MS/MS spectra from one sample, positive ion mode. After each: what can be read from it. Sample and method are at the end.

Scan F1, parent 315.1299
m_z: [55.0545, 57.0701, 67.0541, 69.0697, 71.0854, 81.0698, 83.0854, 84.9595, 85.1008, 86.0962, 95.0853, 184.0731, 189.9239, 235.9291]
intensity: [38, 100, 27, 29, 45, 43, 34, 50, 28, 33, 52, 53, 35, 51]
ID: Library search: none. No formula scored well. Low-mass fragments fit 95.0853 C7H11+, 86.0962 C5H12N+, 85.1008 C6H13+, 83.0854 C6H11+, 81.0698 C6H9+, 71.0854 C5H11+, 69.0697 C5H9+, 67.0541 C5H7+, 57.0701 C4H9+, 55.0545 C4H7+. Retention time: 345 s.

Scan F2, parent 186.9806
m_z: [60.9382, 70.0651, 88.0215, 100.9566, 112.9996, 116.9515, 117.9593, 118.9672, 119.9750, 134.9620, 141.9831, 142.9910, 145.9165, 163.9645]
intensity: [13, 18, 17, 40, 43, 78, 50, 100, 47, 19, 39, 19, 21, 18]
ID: Reads as inorganic or metal-containing ion. Retention time: 349 s.

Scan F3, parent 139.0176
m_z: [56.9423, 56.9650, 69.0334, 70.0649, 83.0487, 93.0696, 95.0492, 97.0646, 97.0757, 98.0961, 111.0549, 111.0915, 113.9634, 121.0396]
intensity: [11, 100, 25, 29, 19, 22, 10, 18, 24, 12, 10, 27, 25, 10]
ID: Probably not a sample metabolite as such: calcium adduct ion, CaC4H7N2O+. A better scan would help confirm this. Retention time: 349 s.

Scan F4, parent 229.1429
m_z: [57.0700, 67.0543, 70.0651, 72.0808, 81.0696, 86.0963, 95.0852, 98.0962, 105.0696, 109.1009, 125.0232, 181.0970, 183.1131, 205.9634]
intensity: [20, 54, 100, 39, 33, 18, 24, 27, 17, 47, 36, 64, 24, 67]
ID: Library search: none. No formula scored well. Low-mass fragments fit 109.1009 C8H13+, 98.0962 C6H12N+, 95.0852 C7H11+, 86.0963 C5H12N+, 81.0696 C6H9+, 72.0808 C4H10N+, 70.0651 C4H8N+, 67.0543 C5H7+, 57.0700 C4H9+. Possible markers: 86.0963 (leucine or isoleucine immonium), 70.0651 (proline immonium). Retention time: 350 s.

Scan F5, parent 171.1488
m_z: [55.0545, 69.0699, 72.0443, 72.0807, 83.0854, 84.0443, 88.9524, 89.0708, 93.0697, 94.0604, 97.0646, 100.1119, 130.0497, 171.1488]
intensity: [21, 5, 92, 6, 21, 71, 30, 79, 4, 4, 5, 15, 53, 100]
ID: Ion C9H19N2O+, likely [M+H]+ of C9H18N2O; structure open. Retention time: 351 s.
Peak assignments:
- 55.0545: C4H7+ loss of C5H12N2O
- 69.0699: C5H9+ loss of C4H10N2O
- 72.0443: C3H6NO+ loss of C6H13N
- 72.0807: C4H10N+ loss of C5H9NO
- 83.0854: C6H11+ loss of C3H8N2O
- 84.0443: C4H6NO+ loss of C5H13N
- 89.0708: C3H9N2O+ loss of C6H10
- 93.0697: C7H9+ loss of C2H10N2O
- 97.0646: C6H9O+ loss of C3H10N2
- 100.1119: C6H14N+ loss of C3H5NO
- 171.1488: precursor

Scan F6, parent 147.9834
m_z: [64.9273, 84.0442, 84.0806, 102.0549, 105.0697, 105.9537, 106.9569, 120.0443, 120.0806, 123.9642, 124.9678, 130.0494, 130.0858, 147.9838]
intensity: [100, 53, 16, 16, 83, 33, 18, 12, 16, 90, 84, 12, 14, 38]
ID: Reads as inorganic or metal-containing ion. Retention time: 351 s.

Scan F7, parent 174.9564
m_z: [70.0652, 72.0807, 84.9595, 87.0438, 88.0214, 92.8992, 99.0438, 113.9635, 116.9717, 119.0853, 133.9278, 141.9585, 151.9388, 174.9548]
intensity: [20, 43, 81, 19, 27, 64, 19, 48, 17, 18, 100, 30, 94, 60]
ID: Reads as inorganic or metal-containing ion. Retention time: 352 s.

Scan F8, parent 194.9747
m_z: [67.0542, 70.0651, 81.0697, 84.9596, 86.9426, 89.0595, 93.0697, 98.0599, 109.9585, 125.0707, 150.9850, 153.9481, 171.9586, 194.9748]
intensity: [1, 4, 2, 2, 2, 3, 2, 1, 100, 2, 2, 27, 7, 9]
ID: Reads as inorganic or metal-containing ion. A better scan would help confirm this. Retention time: 353 s.

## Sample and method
Organism or sample type: Mus musculus
Acquired on: Q Exactive
Study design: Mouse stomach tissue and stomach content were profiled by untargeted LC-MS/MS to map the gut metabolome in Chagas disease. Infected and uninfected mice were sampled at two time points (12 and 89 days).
Health: Chagas disease (infected)
Stomach position: left
Method: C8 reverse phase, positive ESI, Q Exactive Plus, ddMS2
Material: stomach tissue
Time: 12 days
Data set: Mice GIMap Stomach Positive
